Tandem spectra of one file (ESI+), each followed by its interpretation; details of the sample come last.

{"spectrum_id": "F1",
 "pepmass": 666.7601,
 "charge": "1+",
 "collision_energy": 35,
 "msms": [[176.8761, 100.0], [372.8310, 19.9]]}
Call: Reads as inorganic or metal-containing ion. (p = 0.80). RT 7.1 min.

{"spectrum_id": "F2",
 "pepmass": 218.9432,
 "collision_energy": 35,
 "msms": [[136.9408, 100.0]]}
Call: Reads as inorganic or metal-containing ion. (p = 0.65). RT 7.1 min.

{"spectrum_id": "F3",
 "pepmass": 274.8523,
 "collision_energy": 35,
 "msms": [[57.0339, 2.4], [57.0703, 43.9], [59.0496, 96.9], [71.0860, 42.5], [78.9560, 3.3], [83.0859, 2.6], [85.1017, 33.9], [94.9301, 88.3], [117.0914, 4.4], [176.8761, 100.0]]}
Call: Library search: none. No formula scored well. Precursor loses H3PO4 to 176.8761. The spectrum may be mixed. RT 7.2 min.

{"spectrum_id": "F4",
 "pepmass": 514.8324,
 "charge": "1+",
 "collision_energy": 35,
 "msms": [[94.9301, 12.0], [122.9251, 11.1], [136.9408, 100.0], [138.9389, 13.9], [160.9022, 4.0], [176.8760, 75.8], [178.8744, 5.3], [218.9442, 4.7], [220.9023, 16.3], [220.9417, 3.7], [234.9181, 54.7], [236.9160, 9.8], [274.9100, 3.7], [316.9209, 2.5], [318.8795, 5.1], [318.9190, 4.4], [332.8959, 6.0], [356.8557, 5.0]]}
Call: Reads as inorganic or metal-containing ion. (p = 0.80). RT 7.2 min.

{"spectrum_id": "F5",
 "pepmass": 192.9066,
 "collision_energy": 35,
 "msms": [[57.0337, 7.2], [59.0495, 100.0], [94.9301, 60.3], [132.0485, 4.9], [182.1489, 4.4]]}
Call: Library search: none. No formula scored well. Precursor loses H3PO4 to 94.9301. RT 7.2 min.

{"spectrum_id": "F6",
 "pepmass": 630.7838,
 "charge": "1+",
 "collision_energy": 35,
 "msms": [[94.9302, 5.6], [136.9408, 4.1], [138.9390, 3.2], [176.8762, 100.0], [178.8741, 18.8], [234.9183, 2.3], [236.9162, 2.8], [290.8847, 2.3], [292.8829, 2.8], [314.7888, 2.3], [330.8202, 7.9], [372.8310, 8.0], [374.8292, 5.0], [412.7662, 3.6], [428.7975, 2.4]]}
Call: Reads as inorganic or metal-containing ion. (p = 0.80) The spectrum may be mixed. RT 7.2 min.

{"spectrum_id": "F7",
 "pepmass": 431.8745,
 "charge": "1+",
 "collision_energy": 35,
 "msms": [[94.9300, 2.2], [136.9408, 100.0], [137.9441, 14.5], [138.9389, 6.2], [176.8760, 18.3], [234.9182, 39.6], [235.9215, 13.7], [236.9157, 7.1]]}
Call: Reads as inorganic or metal-containing ion. (p = 0.80). RT 7.2 min.

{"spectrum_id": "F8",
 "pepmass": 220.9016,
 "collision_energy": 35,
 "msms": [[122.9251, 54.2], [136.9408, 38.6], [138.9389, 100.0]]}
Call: Likely salt cluster ion: CH4O6PK2+. A better scan would help confirm this. (p = 0.93). RT 7.2 min.

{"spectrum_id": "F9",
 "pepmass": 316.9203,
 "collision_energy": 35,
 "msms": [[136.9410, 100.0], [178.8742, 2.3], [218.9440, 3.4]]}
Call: Reads as inorganic or metal-containing ion. (p = 0.80). RT 7.2 min.

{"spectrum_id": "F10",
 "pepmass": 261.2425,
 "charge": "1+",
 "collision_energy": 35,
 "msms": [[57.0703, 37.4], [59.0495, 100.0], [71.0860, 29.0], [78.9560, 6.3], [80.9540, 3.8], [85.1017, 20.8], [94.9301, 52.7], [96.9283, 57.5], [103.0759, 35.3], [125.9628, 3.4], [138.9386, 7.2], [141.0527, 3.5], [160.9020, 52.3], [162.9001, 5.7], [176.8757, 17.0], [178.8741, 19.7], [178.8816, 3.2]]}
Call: Ion formula probably C15H33O3+. This ion alone may not settle the call. (p = 0.89). RT 7.2 min.

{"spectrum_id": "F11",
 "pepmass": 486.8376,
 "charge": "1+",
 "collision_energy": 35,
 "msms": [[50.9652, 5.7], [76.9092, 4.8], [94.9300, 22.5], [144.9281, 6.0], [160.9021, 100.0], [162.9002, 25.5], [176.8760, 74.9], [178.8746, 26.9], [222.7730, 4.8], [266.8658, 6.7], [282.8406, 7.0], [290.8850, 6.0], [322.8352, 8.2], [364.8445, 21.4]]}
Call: Reads as inorganic or metal-containing ion. (p = 0.80). RT 7.2 min.

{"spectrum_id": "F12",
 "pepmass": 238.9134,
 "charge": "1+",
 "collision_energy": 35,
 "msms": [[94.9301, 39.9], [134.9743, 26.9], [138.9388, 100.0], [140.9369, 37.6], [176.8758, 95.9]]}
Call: Reads as inorganic or metal-containing ion. (p = 0.80). RT 7.2 min.

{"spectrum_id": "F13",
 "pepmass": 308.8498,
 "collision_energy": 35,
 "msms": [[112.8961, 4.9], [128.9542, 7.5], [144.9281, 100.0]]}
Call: Reads as inorganic or metal-containing ion. (p = 0.80). RT 7.2 min.

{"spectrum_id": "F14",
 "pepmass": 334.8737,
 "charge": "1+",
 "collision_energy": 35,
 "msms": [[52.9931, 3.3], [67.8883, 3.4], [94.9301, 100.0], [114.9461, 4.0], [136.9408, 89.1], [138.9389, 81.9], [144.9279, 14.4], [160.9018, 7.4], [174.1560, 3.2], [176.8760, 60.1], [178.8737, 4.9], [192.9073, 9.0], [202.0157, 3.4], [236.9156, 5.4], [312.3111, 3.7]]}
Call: Reads as inorganic or metal-containing ion. (p = 0.80) The spectrum may be mixed. RT 7.2 min.

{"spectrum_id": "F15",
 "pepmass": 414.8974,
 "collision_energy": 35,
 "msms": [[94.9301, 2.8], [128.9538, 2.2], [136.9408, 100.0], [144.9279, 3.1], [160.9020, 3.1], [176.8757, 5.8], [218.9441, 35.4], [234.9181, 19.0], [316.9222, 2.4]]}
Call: Reads as inorganic or metal-containing ion. A better scan would help confirm this. (p = 0.78). RT 7.2 min.

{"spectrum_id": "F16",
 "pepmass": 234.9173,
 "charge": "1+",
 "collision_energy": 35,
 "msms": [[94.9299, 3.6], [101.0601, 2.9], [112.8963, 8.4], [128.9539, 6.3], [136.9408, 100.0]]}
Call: Reads as inorganic or metal-containing ion. (p = 0.80). RT 7.2 min.

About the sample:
Sample origin: Vibrio cholerae
Acquired on: Thermo Fusion Orbitrap
Sample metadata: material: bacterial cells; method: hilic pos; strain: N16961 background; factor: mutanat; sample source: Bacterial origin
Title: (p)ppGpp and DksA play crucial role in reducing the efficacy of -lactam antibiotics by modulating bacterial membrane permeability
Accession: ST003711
